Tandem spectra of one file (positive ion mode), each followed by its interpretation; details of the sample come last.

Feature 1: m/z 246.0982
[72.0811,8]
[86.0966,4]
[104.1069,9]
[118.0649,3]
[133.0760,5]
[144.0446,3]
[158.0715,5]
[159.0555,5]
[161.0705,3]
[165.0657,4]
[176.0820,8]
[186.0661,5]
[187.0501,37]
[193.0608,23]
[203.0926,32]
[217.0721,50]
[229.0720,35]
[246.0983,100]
[M+H]+ of C11H11N5O2; best candidate, uncertain: N=C1NC(=O)C(=C2CCNC(=O)c3[nH]ccc32)N1. Observed at 0.3 min.
Chance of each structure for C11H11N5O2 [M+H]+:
- N=C1NC(=O)C(=C2CCNC(=O)c3[nH]ccc32)N1 (0.58)
- NC1=NC(=C2CNC(=O)c3[nH]ccc3C2)C(=O)N1 (0.06)
- something else (0.36)

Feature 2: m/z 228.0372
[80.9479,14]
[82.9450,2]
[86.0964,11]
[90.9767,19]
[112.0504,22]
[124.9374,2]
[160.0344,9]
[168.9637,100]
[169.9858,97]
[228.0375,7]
Likely inorganic or metal-containing ion. Observed at 0.3 min.

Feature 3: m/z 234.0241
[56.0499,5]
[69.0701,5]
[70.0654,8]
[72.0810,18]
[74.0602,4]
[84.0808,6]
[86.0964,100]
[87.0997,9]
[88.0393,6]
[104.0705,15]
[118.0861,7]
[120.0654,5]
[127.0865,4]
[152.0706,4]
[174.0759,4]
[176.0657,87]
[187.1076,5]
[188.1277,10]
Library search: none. Formula: undetermined. Fragments with one fitting formula: 88.0393 C3H6NO2+. Observed at 0.4 min.

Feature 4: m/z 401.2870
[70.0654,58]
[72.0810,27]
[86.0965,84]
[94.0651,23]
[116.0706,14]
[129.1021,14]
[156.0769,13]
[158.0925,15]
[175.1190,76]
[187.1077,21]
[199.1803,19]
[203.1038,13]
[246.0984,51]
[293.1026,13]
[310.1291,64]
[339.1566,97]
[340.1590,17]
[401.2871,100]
Peaks explained: 175.1190 C6H15N4O2+, 86.0965 C5H12N+, 72.0810 C4H10N+, 70.0654 C4H8N+. Best ion formula, uncertain: C18H37N6O4+. Observed at 0.5 min.

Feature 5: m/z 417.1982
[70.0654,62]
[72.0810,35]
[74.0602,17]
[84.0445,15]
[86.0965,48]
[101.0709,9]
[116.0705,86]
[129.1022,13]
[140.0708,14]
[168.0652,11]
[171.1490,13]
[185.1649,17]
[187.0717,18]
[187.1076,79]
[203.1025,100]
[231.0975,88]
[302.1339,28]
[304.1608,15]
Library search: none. Formula: undetermined. Fragments with one fitting formula: 116.0705 C5H10NO2+, 86.0965 C5H12N+, 70.0654 C4H8N+. Observed at 0.5 min.

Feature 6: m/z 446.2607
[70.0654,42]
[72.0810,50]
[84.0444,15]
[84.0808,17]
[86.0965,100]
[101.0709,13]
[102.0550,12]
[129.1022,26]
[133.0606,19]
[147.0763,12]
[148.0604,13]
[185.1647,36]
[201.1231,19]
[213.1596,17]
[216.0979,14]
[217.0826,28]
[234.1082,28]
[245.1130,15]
Fragment formulas: 185.1647 C10H21N2O+, 86.0965 C5H12N+, 72.0810 C4H10N+, 70.0654 C4H8N+. Best ion formula, uncertain: C19H36N5O7+. Observed at 0.5 min.
Chance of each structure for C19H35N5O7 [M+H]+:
- CC(C)CC(N)C(=O)NC(C(=O)NC(CCN)C(=O)NC(CC(=O)O)C(=O)O)C(C)C (0.08)
- CCC(C)C(N)C(=O)NC(C(=O)NC(C(=O)NC(CC(N)=O)C(=O)O)C(C)O)C(C)C (in silico) (0.03)
- something else (0.89)

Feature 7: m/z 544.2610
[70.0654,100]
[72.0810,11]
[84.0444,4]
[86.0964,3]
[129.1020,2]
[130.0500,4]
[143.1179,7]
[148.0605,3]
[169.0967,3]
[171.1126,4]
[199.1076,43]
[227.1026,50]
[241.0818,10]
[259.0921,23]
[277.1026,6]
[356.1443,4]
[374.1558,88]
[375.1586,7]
Peaks explained: 374.1558 C15H24N3O8+, 259.0921 C10H15N2O6+, 227.1026 C10H15N2O4+, 199.1076 C9H15N2O3+, 72.0810 C4H10N+, 70.0654 C4H8N+. [M+H]+ of C23H37N5O10; a weak lead is CC(NC(=O)C(N)C(C)C)C(=O)N1CCCC1C(=O)NC(CCC(=O)O)C(=O)NC(CCC(=O)O)C(=O)O or something close to it. Likely class: Polypeptides. Observed at 0.5 min.
Chance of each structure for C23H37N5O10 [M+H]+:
- CC(NC(=O)C(N)C(C)C)C(=O)N1CCCC1C(=O)NC(CCC(=O)O)C(=O)NC(CCC(=O)O)C(=O)O (0.61)
- CC(N)C(=O)NC(C(=O)N1CCCC1C(=O)NC(CCC(=O)O)C(=O)NC(CCC(=O)O)C(=O)O)C(C)C (in silico) (0.05)
- something else (0.34)

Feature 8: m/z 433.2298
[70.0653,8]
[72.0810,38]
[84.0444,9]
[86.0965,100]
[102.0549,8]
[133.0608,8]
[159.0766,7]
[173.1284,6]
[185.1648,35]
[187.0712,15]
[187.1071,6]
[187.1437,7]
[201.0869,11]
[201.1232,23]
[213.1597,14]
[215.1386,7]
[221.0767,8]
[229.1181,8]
Best ion formula, uncertain: C18H33N4O8+. This ion alone may not settle the call. Observed at 0.6 min.

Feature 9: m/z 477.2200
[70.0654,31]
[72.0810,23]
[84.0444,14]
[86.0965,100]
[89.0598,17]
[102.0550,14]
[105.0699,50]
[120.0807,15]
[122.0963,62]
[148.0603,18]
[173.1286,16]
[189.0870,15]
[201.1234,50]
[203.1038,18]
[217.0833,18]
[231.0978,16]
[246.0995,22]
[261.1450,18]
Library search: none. Formula: undetermined. Fragments with one fitting formula: 122.0963 C8H12N+, 105.0699 C8H9+, 86.0965 C5H12N+. Observed at 0.7 min.

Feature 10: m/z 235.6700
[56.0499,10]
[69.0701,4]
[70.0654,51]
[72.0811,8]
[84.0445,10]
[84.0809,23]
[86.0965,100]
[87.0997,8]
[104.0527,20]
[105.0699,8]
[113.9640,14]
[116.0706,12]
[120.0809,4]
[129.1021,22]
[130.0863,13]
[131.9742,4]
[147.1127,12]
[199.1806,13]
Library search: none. Formula: undetermined. Observed at 0.7 min.

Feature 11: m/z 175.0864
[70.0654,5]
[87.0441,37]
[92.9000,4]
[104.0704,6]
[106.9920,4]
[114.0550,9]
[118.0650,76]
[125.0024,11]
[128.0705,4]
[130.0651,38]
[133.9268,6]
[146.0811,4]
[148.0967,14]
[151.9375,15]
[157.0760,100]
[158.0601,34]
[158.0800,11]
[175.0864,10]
Ion C10H11N2O+, likely [M+H]+ of C10H10N2O; structure open. A better scan would help confirm this. Observed at 0.7 min.
Chance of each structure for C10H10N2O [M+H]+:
- Cc1cc(=O)[nH]c2cc(N)ccc12 (0.14)
- something else (0.86)

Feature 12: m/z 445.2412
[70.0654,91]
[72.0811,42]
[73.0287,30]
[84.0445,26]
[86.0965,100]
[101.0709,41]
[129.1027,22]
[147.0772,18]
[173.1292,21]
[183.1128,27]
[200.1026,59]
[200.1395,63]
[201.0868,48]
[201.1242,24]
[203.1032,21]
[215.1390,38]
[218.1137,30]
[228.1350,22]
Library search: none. Formula: undetermined. Fragments with one fitting formula: 86.0965 C5H12N+, 72.0811 C4H10N+, 70.0654 C4H8N+. Observed at 0.8 min.

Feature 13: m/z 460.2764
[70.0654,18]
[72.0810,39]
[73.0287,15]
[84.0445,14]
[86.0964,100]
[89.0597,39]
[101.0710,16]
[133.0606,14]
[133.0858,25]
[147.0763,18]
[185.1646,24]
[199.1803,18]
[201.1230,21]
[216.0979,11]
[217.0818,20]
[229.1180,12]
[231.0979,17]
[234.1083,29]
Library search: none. Formula: undetermined. Fragments with one fitting formula: 89.0597 C4H9O2+, 86.0964 C5H12N+, 72.0810 C4H10N+. Observed at 1.0 min.

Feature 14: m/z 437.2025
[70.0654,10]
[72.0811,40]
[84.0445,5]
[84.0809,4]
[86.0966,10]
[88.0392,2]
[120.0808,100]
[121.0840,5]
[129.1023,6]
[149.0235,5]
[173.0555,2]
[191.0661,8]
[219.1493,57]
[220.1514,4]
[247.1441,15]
Fragments: 247.1441 C14H19N2O2+, 219.1493 C13H19N2O+, 120.0808 C8H10N+, 86.0966 C5H12N+, 72.0811 C4H10N+, 70.0654 C4H8N+. Ion C20H29N4O7+, likely [M+H]+ of C20H28N4O7; structure open. Observed at 1.1 min.
Chance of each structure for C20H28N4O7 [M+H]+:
- CC(C)C(NC(=O)C(N)Cc1ccccc1)C(=O)NC(CC(=O)O)C(=O)NCC(=O)O (in silico) (0.05)
- CC(C)C(NC(=O)C(N)Cc1ccccc1)C(=O)NCC(=O)NC(CC(=O)O)C(=O)O (in silico) (0.05)
- something else (0.90)

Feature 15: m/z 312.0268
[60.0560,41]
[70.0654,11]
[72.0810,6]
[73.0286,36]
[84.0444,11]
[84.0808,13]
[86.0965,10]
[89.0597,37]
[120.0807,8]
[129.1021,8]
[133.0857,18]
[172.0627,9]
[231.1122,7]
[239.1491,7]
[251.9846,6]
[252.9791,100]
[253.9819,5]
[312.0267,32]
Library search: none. Formula: undetermined. Fragments with one fitting formula: 89.0597 C4H9O2+, 84.0808 C5H10N+, 73.0286 C3H5O2+. Observed at 1.3 min.

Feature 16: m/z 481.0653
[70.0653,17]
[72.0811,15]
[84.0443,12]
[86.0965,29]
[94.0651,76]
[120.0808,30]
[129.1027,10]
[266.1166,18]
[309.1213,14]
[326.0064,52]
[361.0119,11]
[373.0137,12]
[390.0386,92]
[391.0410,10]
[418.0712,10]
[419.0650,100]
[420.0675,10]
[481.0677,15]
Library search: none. Formula: undetermined. Fragments with one fitting formula: 120.0808 C8H10N+, 94.0651 C6H8N+, 86.0965 C5H12N+. Observed at 1.4 min.

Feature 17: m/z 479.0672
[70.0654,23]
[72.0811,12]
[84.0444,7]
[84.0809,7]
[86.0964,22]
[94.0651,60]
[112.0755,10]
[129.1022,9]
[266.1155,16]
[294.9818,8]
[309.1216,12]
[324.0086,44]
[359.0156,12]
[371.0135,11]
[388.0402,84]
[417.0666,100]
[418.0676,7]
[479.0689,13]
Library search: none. Formula: undetermined. Fragments with one fitting formula: 94.0651 C6H8N+, 86.0964 C5H12N+, 70.0654 C4H8N+. Observed at 1.4 min.

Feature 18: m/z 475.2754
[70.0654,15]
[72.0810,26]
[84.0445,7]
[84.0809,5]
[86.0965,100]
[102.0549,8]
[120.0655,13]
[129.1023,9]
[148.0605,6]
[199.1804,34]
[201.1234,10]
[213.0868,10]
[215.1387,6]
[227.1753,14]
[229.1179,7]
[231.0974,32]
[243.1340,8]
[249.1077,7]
Fragments: 231.0974 C9H15N2O5+, 227.1753 C12H23N2O2+, 199.1804 C11H23N2O+, 86.0965 C5H12N+, 72.0810 C4H10N+, 70.0654 C4H8N+. [M+H]+ of C21H38N4O8; a weak lead is CCC(C)C(N)C(=O)NC(CC(C)C)C(=O)NC(C(=O)NC(CCC(=O)O)C(=O)O)C(C)O or something close to it. Observed at 1.4 min.

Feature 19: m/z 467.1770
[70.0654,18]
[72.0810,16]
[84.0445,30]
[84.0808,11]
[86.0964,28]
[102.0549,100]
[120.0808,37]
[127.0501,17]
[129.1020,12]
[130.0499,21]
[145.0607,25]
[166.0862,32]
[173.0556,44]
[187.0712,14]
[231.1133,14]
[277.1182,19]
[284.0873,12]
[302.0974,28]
Fragments: 302.0974 C11H16N3O7+, 173.0556 C6H9N2O4+, 166.0862 C9H12NO2+, 120.0808 C8H10N+, 102.0549 C4H8NO2+, 84.0445 C4H6NO+. Ion C20H27N4O9+, likely [M+H]+ of C20H26N4O9; structure open. Observed at 1.5 min.

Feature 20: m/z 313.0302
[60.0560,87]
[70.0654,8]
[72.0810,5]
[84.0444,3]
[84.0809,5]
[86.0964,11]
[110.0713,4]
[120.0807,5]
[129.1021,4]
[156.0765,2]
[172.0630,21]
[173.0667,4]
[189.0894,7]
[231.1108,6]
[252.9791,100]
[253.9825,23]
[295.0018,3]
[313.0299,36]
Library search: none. Formula: undetermined. Fragments with one fitting formula: 86.0964 C5H12N+, 70.0654 C4H8N+. Observed at 1.5 min.

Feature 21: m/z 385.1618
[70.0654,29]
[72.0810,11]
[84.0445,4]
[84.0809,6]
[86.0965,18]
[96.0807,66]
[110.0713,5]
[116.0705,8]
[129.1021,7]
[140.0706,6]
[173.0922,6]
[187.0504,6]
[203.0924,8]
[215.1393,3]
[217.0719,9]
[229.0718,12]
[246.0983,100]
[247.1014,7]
Best ion formula, uncertain: C17H25N2O8+. The call may need more than this one scan. Observed at 1.6 min.

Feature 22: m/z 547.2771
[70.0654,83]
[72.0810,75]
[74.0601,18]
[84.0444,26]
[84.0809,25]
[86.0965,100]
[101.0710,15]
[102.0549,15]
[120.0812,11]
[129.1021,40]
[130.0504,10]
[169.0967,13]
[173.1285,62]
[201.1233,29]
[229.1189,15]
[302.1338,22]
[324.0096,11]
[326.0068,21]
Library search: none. Formula: undetermined. Fragments with one fitting formula: 86.0965 C5H12N+, 72.0810 C4H10N+, 70.0654 C4H8N+. Observed at 1.6 min.

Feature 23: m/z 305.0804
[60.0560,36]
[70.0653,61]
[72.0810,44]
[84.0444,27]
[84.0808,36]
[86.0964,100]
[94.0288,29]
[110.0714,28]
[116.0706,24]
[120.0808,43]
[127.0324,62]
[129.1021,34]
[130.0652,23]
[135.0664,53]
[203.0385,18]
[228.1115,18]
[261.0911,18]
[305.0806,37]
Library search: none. Formula: undetermined. Mass differences fit CO2 to 261.0911. Fragments with one fitting formula: 86.0964 C5H12N+, 72.0810 C4H10N+, 70.0653 C4H8N+. Observed at 1.9 min.

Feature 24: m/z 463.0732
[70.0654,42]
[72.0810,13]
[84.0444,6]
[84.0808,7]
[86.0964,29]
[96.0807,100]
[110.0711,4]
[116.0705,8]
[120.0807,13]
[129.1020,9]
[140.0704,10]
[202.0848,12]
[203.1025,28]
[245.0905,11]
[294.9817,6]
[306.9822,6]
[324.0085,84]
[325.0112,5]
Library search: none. Ranked ion formulas (unconfirmed): C19H19N4O6S2+ (score 0.19, explains 97%). Fragments with one fitting formula: 96.0807 C6H10N+, 86.0964 C5H12N+, 70.0654 C4H8N+. Observed at 1.9 min.

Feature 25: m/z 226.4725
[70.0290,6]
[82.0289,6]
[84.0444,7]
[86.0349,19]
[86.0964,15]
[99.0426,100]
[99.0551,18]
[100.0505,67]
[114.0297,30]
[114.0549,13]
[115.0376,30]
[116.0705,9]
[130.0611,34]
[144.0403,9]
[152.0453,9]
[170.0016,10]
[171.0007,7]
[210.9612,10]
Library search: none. Formula: undetermined. Observed at 1.9 min.

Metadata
Source given for the study: environmental samples
Acquired on: Q Exactive
Preparation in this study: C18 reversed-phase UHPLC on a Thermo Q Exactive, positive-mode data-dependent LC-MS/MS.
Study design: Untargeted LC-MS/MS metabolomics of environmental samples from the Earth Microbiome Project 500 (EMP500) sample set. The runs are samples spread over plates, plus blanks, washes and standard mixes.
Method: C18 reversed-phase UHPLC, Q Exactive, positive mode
Dataset: EMP 500 Metabolomics
Repository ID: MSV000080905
